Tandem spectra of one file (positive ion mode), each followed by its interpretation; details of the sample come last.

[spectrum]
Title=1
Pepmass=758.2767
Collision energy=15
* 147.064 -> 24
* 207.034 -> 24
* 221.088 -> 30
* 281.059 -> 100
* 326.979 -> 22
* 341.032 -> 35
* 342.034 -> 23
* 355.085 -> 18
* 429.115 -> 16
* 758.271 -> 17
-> Formula candidates: C34H49NO16P+ (score 0.34, explains 100%). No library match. RT 10.3 min.

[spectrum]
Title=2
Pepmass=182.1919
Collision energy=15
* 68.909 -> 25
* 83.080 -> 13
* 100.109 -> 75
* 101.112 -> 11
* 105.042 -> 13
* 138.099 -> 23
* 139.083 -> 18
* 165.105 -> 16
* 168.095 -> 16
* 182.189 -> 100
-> Best ion formula, uncertain: C12H24N+. A better scan would help confirm this. Much of the strong signal is not assigned to this ion. RT 10.3 min.

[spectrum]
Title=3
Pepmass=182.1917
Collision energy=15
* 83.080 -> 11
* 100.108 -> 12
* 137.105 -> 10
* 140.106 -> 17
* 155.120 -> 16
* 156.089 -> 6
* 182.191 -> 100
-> Best ion formula, uncertain: C12H24N+. A better scan would help confirm this. RT 10.3 min.

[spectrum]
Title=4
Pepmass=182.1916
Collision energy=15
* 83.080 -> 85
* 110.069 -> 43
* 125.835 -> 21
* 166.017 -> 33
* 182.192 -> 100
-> Best ion formula, uncertain: C12H24N+. A better scan would help confirm this. Much of the strong signal is not assigned to this ion. RT 10.4 min.

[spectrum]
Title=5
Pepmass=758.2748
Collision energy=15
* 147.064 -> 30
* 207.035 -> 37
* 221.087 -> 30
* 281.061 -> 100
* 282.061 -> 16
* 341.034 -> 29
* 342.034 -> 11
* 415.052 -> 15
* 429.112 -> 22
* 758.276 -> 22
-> Formula candidates: C30H48NO21+ (score 0.14, explains 97%). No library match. RT 10.4 min.

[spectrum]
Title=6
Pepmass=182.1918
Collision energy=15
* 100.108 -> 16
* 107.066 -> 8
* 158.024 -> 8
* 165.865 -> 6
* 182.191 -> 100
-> Best ion formula, uncertain: C12H24N+. A better scan would help confirm this. RT 10.4 min.

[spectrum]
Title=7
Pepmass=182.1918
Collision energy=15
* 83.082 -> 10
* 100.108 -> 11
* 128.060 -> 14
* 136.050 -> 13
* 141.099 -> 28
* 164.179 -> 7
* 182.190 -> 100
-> Best ion formula, uncertain: C12H24N+. A better scan would help confirm this. RT 10.4 min.

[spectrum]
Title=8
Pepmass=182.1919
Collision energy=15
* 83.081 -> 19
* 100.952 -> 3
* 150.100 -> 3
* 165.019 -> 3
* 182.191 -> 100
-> Best ion formula, uncertain: C12H24N+. RT 10.5 min.

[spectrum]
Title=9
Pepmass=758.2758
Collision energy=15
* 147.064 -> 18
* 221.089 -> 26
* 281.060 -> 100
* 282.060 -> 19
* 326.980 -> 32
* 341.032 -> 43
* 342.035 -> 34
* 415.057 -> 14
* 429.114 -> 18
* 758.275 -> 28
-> Formula candidates: C41H44NO13+ (score 0.09, explains 93%). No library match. RT 10.5 min.

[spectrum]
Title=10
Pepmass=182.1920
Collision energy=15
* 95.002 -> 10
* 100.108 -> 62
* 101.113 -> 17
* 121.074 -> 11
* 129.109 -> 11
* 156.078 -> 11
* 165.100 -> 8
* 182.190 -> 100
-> Best ion formula, uncertain: C12H24N+. A better scan would help confirm this. Much of the strong signal is not assigned to this ion. RT 10.5 min.

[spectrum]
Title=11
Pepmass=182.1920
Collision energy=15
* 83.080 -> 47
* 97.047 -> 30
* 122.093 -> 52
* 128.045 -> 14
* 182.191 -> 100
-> Best ion formula, uncertain: C12H24N+. A better scan would help confirm this. Much of the strong signal is not assigned to this ion. RT 10.5 min.

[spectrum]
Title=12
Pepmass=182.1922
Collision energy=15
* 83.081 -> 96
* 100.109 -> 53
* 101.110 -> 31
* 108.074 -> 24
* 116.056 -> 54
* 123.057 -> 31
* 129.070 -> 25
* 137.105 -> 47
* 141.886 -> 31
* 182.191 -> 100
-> Best ion formula, uncertain: C12H24N+. A better scan would help confirm this. Much of the strong signal is not assigned to this ion. RT 10.5 min.

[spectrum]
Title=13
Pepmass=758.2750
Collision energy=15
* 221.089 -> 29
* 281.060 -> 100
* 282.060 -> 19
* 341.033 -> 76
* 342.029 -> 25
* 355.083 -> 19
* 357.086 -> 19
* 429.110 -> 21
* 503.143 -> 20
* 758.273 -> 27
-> Formula candidates: C48H40NO8+ (score 0.22, explains 100%). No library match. RT 10.5 min.

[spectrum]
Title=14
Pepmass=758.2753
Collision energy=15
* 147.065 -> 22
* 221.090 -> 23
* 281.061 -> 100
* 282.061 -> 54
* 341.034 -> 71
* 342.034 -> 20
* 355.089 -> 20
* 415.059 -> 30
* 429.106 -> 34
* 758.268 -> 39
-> Formula candidates: C30H48NO21+ (score 0.14, explains 93%). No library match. RT 10.6 min.

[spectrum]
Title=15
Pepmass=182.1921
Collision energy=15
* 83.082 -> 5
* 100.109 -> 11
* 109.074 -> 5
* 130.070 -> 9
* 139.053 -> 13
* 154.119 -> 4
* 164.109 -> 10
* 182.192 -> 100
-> Best ion formula, uncertain: C12H24N+. A better scan would help confirm this. RT 10.6 min.

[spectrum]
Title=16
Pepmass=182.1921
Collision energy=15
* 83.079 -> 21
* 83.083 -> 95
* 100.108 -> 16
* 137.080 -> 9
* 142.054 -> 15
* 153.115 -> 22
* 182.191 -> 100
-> Best ion formula, uncertain: C12H24N+. A better scan would help confirm this. Much of the strong signal is not assigned to this ion. RT 10.7 min.

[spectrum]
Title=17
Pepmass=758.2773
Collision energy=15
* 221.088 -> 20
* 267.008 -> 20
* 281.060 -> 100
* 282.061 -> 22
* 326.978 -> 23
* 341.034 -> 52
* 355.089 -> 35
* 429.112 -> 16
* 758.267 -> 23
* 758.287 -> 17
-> Formula candidates: C41H44NO13+ (score 0.14, explains 97%). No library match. RT 10.7 min.

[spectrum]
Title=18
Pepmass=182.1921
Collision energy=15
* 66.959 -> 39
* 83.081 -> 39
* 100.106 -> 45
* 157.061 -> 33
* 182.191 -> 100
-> Best ion formula, uncertain: C12H24N+. A better scan would help confirm this. Much of the strong signal is not assigned to this ion. RT 10.7 min.

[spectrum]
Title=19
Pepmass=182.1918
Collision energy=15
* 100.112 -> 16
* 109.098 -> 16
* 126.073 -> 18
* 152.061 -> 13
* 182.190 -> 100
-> Best ion formula, uncertain: C12H24N+. A better scan would help confirm this. RT 10.7 min.

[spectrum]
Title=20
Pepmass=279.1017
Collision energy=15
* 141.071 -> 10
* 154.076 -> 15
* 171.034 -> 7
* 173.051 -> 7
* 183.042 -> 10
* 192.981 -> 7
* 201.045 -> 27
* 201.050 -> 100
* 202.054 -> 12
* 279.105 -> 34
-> Best ion formula, uncertain: C18H15O3+. The call may need more than this one scan. Much of the strong signal is not assigned to this ion. RT 10.7 min.

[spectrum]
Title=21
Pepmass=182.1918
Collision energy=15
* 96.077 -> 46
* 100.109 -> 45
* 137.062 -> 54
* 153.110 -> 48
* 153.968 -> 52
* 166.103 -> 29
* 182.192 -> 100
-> Best ion formula, uncertain: C12H24N+. A better scan would help confirm this. Much of the strong signal is not assigned to this ion. RT 10.8 min.

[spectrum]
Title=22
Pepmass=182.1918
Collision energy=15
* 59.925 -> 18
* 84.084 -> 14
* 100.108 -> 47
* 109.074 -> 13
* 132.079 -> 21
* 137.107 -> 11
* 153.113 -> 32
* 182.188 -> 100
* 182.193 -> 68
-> Best ion formula, uncertain: C12H24N+. A better scan would help confirm this. RT 10.8 min.

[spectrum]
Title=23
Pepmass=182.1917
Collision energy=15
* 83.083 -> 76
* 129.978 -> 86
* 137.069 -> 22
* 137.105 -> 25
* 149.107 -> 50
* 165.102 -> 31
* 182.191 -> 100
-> Best ion formula, uncertain: C12H24N+. Much of the strong signal is not assigned to this ion. RT 10.8 min.

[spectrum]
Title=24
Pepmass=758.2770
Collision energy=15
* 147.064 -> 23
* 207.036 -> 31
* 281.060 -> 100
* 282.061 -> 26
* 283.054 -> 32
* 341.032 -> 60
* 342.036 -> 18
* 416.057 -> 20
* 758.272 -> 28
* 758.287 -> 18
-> Formula candidates: C41H44NO13+ (score 0.11, explains 97%). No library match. RT 10.8 min.

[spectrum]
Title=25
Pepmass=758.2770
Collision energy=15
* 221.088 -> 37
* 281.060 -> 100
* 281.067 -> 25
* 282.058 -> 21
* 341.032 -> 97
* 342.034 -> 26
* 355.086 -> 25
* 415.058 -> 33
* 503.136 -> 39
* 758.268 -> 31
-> Formula candidates: C41H44NO13+ (score 0.10, explains 97%). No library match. RT 10.8 min.

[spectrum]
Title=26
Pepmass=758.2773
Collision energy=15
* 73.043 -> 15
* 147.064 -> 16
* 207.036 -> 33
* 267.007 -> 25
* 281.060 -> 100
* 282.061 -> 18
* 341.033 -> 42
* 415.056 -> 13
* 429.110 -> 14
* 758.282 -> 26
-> Formula candidates: C41H44NO13+ (score 0.12, explains 95%). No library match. RT 10.9 min.

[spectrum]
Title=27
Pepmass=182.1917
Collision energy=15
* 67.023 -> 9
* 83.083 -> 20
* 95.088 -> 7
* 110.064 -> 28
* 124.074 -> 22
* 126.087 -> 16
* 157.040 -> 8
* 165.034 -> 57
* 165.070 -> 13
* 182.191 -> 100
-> Best ion formula, uncertain: C12H24N+. A better scan would help confirm this. Much of the strong signal is not assigned to this ion. RT 10.9 min.

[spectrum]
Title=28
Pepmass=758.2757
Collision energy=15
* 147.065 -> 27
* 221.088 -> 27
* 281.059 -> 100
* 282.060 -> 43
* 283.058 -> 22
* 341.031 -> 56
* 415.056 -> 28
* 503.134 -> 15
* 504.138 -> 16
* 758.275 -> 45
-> Formula candidates: C30H48NO21+ (score 0.19, explains 93%). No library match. RT 10.9 min.

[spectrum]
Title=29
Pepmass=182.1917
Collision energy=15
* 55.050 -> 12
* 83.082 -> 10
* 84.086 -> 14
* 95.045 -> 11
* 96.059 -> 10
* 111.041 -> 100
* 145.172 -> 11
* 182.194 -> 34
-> Best ion formula, uncertain: C12H24N+. A better scan would help confirm this. Much of the strong signal is not assigned to this ion. RT 10.9 min.

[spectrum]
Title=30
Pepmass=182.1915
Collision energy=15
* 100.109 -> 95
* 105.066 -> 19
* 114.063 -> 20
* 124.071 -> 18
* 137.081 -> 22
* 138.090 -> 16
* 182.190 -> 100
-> Best ion formula, uncertain: C12H24N+. A better scan would help confirm this. Much of the strong signal is not assigned to this ion. RT 11.0 min.

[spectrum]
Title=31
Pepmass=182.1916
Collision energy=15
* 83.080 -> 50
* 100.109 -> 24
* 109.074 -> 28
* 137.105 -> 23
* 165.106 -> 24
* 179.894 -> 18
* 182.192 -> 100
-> Best ion formula, uncertain: C12H24N+. A better scan would help confirm this. Much of the strong signal is not assigned to this ion. RT 11.0 min.

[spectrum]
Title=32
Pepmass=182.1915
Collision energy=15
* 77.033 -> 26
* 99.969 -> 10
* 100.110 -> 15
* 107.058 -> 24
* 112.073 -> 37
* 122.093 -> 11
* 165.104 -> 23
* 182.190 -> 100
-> Best ion formula, uncertain: C12H24N+. A better scan would help confirm this. RT 11.1 min.

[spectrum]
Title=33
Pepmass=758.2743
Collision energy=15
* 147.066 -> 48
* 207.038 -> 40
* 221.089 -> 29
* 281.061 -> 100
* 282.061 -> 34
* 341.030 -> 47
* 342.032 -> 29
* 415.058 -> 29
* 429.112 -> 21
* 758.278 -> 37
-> Formula candidates: C30H48NO21+ (score 0.16, explains 89%). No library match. RT 11.1 min.

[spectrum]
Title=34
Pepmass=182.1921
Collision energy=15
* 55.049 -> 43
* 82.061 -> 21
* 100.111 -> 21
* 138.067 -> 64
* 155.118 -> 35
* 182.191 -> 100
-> Best ion formula, uncertain: C12H24N+. A better scan would help confirm this. Much of the strong signal is not assigned to this ion. RT 11.1 min.

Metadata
MS platform: Waters SYNAPT G2-S
